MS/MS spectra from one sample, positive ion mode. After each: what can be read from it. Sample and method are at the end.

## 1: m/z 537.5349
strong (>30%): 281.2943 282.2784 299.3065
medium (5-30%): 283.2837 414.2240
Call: [M+H]+ of C34H68N2O2; a weak lead is N-[2-(hexadecanoylamino)ethyl]hexadecanamide, CCCCCCCCCCCCCCCC(=O)NCCNC(=O)CCCCCCCCCCCCCCC or something close to it. Likely class: Fatty Acyls. RT 9.5 min.
Peak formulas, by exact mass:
- 281.2943 C18H37N2+
- 282.2784 C18H36NO+
- 299.3065 C18H39N2O+
Ranked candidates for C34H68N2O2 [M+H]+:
- N-[2-(hexadecanoylamino)ethyl]hexadecanamide, CCCCCCCCCCCCCCCC(=O)NCCNC(=O)CCCCCCCCCCCCCCC (68%)
- something else (32%)

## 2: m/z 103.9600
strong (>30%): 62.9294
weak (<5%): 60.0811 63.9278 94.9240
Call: Likely inorganic or metal-containing ion. This scan alone may not settle the call. RT 9.5 min.

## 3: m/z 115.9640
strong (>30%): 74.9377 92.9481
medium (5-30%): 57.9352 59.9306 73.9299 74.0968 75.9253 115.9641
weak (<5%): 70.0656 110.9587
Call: Likely inorganic or metal-containing ion. RT 9.5 min.

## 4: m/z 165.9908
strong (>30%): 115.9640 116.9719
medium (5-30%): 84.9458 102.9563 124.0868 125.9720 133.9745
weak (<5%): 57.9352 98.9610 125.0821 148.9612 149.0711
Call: Likely inorganic or metal-containing ion. RT 9.6 min.

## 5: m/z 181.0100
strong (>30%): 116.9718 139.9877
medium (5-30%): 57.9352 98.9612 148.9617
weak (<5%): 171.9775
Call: Likely inorganic or metal-containing ion. RT 9.6 min.

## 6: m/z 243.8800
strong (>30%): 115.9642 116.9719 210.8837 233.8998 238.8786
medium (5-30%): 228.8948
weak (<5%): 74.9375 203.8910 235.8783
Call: Likely inorganic or metal-containing ion. RT 9.6 min.

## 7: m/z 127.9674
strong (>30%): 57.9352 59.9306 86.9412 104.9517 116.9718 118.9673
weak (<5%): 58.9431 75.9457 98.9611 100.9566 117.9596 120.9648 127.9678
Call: Likely inorganic or metal-containing ion. RT 9.6 min.

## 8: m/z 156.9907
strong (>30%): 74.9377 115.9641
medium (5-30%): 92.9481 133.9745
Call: Likely inorganic or metal-containing ion. RT 9.7 min.

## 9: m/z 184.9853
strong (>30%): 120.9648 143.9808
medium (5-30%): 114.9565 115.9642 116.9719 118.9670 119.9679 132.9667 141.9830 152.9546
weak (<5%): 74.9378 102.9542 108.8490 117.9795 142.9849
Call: Likely inorganic or metal-containing ion. RT 9.7 min.

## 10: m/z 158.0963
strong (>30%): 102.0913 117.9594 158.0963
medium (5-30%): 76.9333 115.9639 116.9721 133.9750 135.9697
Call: Likely inorganic or metal-containing ion. RT 9.8 min.

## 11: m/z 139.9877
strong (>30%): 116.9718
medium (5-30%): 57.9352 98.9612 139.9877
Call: Likely inorganic or metal-containing ion. RT 9.8 min.

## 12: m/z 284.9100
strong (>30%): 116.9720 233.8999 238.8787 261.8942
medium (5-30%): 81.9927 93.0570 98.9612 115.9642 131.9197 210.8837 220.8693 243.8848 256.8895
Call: Likely inorganic or metal-containing ion. RT 9.8 min.

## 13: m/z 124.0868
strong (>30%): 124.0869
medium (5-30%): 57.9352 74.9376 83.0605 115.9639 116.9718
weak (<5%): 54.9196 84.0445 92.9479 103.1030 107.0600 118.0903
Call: Likely inorganic or metal-containing ion. RT 9.9 min.

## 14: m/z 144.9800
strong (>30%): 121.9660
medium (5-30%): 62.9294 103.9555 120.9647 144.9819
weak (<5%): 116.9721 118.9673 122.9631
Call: Likely inorganic or metal-containing ion. RT 9.9 min.

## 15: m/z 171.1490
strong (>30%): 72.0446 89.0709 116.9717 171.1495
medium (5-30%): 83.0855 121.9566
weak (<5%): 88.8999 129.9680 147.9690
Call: [M+H]+ of C9H18N2O; best candidate, uncertain: 3-Cyclohexyl-1,1-dimethylurea, CN(C)C(=O)NC1CCCCC1. RT 10.0 min.
Peak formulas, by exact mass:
- 72.0446 C3H6NO+ (C6H13N lost)
- 83.0855 C6H11+ (C3H8N2O lost)
- 89.0709 C3H9N2O+ (C6H10 lost)
- 171.1495 C9H19N2O+ (precursor)
Ranked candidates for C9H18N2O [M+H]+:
- 3-Cyclohexyl-1,1-dimethylurea, CN(C)C(=O)NC1CCCCC1 (57%)
- something else (43%)

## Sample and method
MS platform: Q Exactive
Study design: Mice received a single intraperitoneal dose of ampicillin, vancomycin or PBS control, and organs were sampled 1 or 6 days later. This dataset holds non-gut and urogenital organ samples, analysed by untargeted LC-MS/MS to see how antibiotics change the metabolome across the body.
Run details: run type: blank
Dataset: ABX 3D Mouse Plates 22-28
